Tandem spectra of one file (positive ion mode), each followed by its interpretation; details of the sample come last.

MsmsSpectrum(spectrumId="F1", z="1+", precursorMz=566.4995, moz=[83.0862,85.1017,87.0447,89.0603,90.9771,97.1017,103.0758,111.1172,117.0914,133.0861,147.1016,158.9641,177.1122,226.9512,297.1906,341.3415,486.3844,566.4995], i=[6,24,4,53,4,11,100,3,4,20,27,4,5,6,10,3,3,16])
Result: Ion formula probably C31H68NO7+. The call may need more than this one scan. Confidence 0.62. RT = 12.9 min.
Annotated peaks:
- 83.0862 = C6H11+
- 85.1017 = C6H13+
- 97.1017 = C7H13+
- 103.0758 = C5H11O2+
- 147.1016 = C7H15O3+
- 297.1906 = C13H29O7+
- 566.4995 = C31H68NO7+ precursor

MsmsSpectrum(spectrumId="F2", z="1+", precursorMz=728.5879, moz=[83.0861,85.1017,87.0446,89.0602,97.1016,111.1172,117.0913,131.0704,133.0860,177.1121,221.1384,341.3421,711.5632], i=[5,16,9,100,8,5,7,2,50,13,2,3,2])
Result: Tentatively CCCCCCCCCCCCCCCCCCOCCOCCOCCOCCOCCOCCOCCOCCOCCOCCO or a related isomer (C38H78O11, [M+NH4]+). Likely class: Organooxygen compounds. Confidence 0.53. RT = 12.3 min.
Candidates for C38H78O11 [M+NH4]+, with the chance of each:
- CCCCCCCCCCCCCCCCCCOCCOCCOCCOCCOCCOCCOCCOCCOCCOCCO (0.53)
- not listed (0.47)
Annotated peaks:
- 83.0861 = C6H11+
- 85.1017 = C6H13+
- 87.0446 = C4H7O2+
- 97.1016 = C7H13+
- 111.1172 = C8H15+
- 117.0913 = C6H13O2+

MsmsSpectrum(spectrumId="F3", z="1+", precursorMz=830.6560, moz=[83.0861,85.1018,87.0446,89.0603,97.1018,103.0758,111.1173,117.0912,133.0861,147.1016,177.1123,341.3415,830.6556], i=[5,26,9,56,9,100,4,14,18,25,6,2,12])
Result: Likely formula C43H88O13 ([M+NH4]+, ion C43H92NO13+). Likely class: Organooxygen compounds. Confidence 0.87. RT = 12.7 min.
Annotated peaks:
- 83.0861 = C6H11+
- 85.1018 = C6H13+
- 87.0446 = C4H7O2+
- 89.0603 = C4H9O2+
- 97.1018 = C7H13+
- 103.0758 = C5H11O2+
- 111.1173 = C8H15+
- 117.0912 = C6H13O2+
- 133.0861 = C6H13O3+
- 147.1016 = C7H15O3+
- 177.1123 = C8H17O4+
- 830.6556 = C43H92NO13+ precursor

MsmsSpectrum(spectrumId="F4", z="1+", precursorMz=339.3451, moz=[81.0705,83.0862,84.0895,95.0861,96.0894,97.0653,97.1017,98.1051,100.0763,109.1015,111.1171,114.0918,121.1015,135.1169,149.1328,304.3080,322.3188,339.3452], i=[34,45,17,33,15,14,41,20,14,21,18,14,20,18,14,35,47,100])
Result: Ion formula C22H44NO+; adduct and structure open. Likely class: Fatty Acyls. What was isolated is the M+1 isotope of that ion. Confidence 0.98. RT = 12.7 min

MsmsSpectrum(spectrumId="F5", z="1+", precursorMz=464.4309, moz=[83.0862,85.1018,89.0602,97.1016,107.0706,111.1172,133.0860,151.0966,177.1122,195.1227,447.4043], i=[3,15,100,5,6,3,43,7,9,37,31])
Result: Tentatively 2-[2-[2-(2-octadecoxyethoxy)ethoxy]ethoxy]ethanol, CCCCCCCCCCCCCCCCCCOCCOCCOCCOCCO or a related isomer (C26H54O5, [M+NH4]+). Likely class: Organooxygen compounds. Confidence 0.69. RT = 12.4 min.
Candidates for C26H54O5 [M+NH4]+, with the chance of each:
- 2-[2-[2-(2-octadecoxyethoxy)ethoxy]ethoxy]ethanol, CCCCCCCCCCCCCCCCCCOCCOCCOCCOCCO (0.69)
- not listed (0.31)
Annotated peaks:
- 85.1018 = C6H13+
- 97.1016 = C7H13+
- 107.0706 = C4H11O3+
- 151.0966 = C6H15O4+
- 195.1227 = C8H19O5+
- 447.4043 = C26H55O5+ (NH3 lost)

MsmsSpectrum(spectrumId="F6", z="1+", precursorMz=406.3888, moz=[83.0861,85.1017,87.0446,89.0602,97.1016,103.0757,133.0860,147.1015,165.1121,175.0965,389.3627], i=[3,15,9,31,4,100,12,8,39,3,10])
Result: Tentatively 1-[2-[2-(2-methoxyethoxy)ethoxy]ethoxy]hexadecane, CCCCCCCCCCCCCCCCOCCOCCOCCOC or a related isomer (C23H48O4, [M+NH4]+). Likely class: Organooxygen compounds. Confidence 0.60. RT = 12.3 min.
Candidates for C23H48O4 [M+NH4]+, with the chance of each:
- 1-[2-[2-(2-methoxyethoxy)ethoxy]ethoxy]hexadecane, CCCCCCCCCCCCCCCCOCCOCCOCCOC (0.60)
- not listed (0.40)
Annotated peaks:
- 85.1017 = C6H13+
- 87.0446 = C4H7O2+
- 103.0757 = C5H11O2+
- 147.1015 = C7H15O3+
- 165.1121 = C7H17O4+
- 389.3627 = C23H49O4+ (NH3 lost)

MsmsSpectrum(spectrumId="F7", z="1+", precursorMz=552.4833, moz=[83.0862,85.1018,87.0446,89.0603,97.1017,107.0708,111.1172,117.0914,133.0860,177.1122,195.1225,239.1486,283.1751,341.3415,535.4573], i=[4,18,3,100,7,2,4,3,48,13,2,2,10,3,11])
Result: Tentatively CCCCCCCCCCCCCCCCCCOCCOCCOCCOCCOCCOCCO or a related isomer (C30H62O7, [M+NH4]+). Likely class: Organooxygen compounds. Confidence 0.65. RT = 12.4 min.
Candidates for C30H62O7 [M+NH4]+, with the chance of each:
- CCCCCCCCCCCCCCCCCCOCCOCCOCCOCCOCCOCCO (0.65)
- not listed (0.35)
Annotated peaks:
- 83.0862 = C6H11+
- 85.1018 = C6H13+
- 97.1017 = C7H13+
- 283.1751 = C12H27O7+
- 535.4573 = C30H63O7+ (NH3 lost)

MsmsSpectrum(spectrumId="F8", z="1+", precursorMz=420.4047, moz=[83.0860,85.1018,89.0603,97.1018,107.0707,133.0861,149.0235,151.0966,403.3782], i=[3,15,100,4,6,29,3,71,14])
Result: Tentatively 2-[2-(2-octadecoxyethoxy)ethoxy]ethanol, CCCCCCCCCCCCCCCCCCOCCOCCOCCO or a related isomer (C24H50O4, [M+NH4]+). Likely class: Organooxygen compounds. Confidence 0.66. RT = 12.5 min.
Candidates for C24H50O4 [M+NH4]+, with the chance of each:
- 2-[2-(2-octadecoxyethoxy)ethoxy]ethanol, CCCCCCCCCCCCCCCCCCOCCOCCOCCO (0.66)
- CC(C)CCCCCCCCCCCCCCCOCCOCCOCCO (in silico) (0.03)
- not listed (0.31)
Annotated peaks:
- 85.1018 = C6H13+
- 107.0707 = C4H11O3+
- 151.0966 = C6H15O4+
- 403.3782 = C24H51O4+ (NH3 lost)

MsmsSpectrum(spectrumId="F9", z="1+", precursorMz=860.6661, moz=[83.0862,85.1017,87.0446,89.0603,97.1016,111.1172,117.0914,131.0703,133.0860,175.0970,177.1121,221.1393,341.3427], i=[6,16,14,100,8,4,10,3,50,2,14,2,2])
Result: Tentatively CCCCCCCCCCCCCCCCCCOCCOCCOCCOCCOCCOCCOCCOCCOCCOCCOCCOCCOCCO or a related isomer (C44H90O14, [M+NH4]+). Likely class: Organooxygen compounds. Confidence 0.60. RT = 12.3 min.
Candidates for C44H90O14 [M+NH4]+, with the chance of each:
- CCCCCCCCCCCCCCCCCCOCCOCCOCCOCCOCCOCCOCCOCCOCCOCCOCCOCCOCCO (0.60)
- not listed (0.40)
Annotated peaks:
- 83.0862 = C6H11+
- 85.1017 = C6H13+
- 87.0446 = C4H7O2+
- 89.0603 = C4H9O2+
- 97.1016 = C7H13+
- 111.1172 = C8H15+
- 117.0914 = C6H13O2+
- 133.0860 = C6H13O3+
- 177.1121 = C8H17O4+

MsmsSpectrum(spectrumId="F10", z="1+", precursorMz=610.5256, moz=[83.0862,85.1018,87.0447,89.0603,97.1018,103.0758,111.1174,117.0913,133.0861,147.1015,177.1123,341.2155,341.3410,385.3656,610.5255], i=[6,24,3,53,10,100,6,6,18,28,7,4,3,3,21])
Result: Ion formula probably C33H72NO8+. The call may need more than this one scan. Confidence 0.56. RT = 12.9 min.
Candidates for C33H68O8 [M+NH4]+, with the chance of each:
- CCCCCCCCCCCCOCC(C)OCC(C)OCC(C)OCC(C)OCC(C)OCC(C)OCC(C)O (in silico) (0.11)
- not listed (0.89)
Annotated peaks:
- 83.0862 = C6H11+
- 85.1018 = C6H13+
- 97.1018 = C7H13+
- 103.0758 = C5H11O2+
- 111.1174 = C8H15+
- 117.0913 = C6H13O2+
- 147.1015 = C7H15O3+
- 610.5255 = C33H72NO8+ precursor

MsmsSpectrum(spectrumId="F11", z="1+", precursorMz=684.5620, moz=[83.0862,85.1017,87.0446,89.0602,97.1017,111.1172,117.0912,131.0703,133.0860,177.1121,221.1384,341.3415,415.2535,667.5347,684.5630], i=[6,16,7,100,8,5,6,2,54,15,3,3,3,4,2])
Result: Tentatively CCCCCCCCCCCCCCCCCCOCCOCCOCCOCCOCCOCCOCCOCCOCCO or a related isomer (C36H74O10, [M+NH4]+). Likely class: Organooxygen compounds. Confidence 0.54. RT = 12.3 min.
Candidates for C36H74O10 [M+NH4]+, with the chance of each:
- CCCCCCCCCCCCCCCCCCOCCOCCOCCOCCOCCOCCOCCOCCOCCO (0.54)
- not listed (0.46)
Annotated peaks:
- 83.0862 = C6H11+
- 85.1017 = C6H13+
- 87.0446 = C4H7O2+
- 97.1017 = C7H13+
- 111.1172 = C8H15+
- 117.0912 = C6H13O2+
- 684.5630 = C36H78NO10+ precursor

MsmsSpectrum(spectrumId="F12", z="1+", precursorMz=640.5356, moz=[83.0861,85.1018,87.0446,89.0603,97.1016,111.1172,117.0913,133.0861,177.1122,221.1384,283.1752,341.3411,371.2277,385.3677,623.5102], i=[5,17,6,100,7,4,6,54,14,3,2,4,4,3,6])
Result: Tentatively CCCCCCCCCCCCCCCCCCOCCOCCOCCOCCOCCOCCOCCOCCO or a related isomer (C34H70O9, [M+NH4]+). Likely class: Organooxygen compounds. Confidence 0.63. RT = 12.3 min.
Candidates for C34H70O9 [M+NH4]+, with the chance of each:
- CCCCCCCCCCCCCCCCCCOCCOCCOCCOCCOCCOCCOCCOCCO (0.63)
- not listed (0.37)
Annotated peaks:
- 83.0861 = C6H11+
- 85.1018 = C6H13+
- 87.0446 = C4H7O2+
- 97.1016 = C7H13+
- 111.1172 = C8H15+
- 117.0913 = C6H13O2+
- 371.2277 = C16H35O9+
- 623.5102 = C34H71O9+ (NH3 lost)

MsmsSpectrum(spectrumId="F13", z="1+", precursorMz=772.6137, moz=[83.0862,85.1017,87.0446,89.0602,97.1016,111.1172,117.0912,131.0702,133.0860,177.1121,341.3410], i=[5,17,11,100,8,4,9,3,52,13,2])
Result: Likely CCCCCCCCCCCCCCCCCCOCCOCCOCCOCCOCCOCCOCCOCCOCCOCCOCCO or a close isomer (C40H82O12, [M+NH4]+). Likely class: Organooxygen compounds. Confidence 0.71. RT = 12.3 min.
Candidates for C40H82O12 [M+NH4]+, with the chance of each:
- CCCCCCCCCCCCCCCCCCOCCOCCOCCOCCOCCOCCOCCOCCOCCOCCOCCO (0.71)
- not listed (0.29)
Annotated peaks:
- 83.0862 = C6H11+
- 85.1017 = C6H13+
- 87.0446 = C4H7O2+
- 89.0602 = C4H9O2+
- 97.1016 = C7H13+
- 111.1172 = C8H15+
- 117.0912 = C6H13O2+
- 133.0860 = C6H13O3+
- 177.1121 = C8H17O4+

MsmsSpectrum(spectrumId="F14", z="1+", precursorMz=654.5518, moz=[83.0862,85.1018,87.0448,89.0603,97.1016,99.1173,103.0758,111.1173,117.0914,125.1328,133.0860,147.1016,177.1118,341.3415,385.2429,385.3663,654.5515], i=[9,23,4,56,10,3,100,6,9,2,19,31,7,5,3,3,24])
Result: Tentatively CCCCCCCCCCCCCCCCCCOCCOCCOCCOCCOCCOCCOCCOCCOC or a related isomer (C35H72O9, [M+NH4]+). Likely class: Organooxygen compounds. Confidence 0.52. RT = 12.8 min.
Candidates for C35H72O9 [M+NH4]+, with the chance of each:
- CCCCCCCCCCCCCCCCCCOCCOCCOCCOCCOCCOCCOCCOCCOC (0.39)
- not listed (0.61)
Annotated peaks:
- 83.0862 = C6H11+
- 85.1018 = C6H13+
- 97.1016 = C7H13+
- 103.0758 = C5H11O2+
- 111.1173 = C8H15+
- 117.0914 = C6H13O2+
- 147.1016 = C7H15O3+
- 341.3415 = C22H45O2+
- 654.5515 = C35H76NO9+ precursor

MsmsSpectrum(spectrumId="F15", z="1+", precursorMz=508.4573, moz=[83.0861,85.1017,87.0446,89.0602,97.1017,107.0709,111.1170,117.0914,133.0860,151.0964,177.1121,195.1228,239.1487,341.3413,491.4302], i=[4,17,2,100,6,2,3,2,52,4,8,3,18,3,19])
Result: Tentatively 2-[2-[2-[2-(2-octadecoxyethoxy)ethoxy]ethoxy]ethoxy]ethanol, CCCCCCCCCCCCCCCCCCOCCOCCOCCOCCOCCO or a related isomer (C28H58O6, [M+NH4]+). Likely class: Organooxygen compounds. Confidence 0.60. RT = 12.4 min.
Candidates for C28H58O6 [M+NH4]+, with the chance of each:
- 2-[2-[2-[2-(2-octadecoxyethoxy)ethoxy]ethoxy]ethoxy]ethanol, CCCCCCCCCCCCCCCCCCOCCOCCOCCOCCOCCO (0.60)
- not listed (0.40)
Annotated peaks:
- 83.0861 = C6H11+
- 85.1017 = C6H13+
- 97.1017 = C7H13+
- 239.1487 = C10H23O6+
- 491.4302 = C28H59O6+ (NH3 lost)

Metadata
Source given for the study: environmental samples
MS platform: Q Exactive
Preparation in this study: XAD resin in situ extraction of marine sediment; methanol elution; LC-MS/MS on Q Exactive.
Extract: XAD resin in situ extraction
Material: marine sediment
Dataset: LC-MS/MS of XAD in situ extraction of marine sediment
